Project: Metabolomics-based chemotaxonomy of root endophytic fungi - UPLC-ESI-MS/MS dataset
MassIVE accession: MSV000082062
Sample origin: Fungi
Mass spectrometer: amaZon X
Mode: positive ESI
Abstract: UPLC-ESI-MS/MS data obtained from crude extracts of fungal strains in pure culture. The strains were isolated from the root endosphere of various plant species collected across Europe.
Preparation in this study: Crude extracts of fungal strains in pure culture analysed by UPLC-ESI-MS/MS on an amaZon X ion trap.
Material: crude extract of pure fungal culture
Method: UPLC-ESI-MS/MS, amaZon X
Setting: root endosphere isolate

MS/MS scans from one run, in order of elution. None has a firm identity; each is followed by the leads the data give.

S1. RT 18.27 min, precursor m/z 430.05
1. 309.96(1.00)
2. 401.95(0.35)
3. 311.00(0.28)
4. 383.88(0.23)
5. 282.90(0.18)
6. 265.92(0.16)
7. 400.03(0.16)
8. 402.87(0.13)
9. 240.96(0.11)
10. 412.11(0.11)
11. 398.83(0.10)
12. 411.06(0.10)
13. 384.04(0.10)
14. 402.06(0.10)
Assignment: Likely inorganic or metal-containing ion.

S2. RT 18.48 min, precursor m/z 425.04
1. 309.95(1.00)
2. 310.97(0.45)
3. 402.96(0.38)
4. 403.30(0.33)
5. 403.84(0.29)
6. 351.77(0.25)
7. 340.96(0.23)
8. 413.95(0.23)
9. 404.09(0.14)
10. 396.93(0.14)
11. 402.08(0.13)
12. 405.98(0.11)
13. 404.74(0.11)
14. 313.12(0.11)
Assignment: Likely inorganic or metal-containing ion.
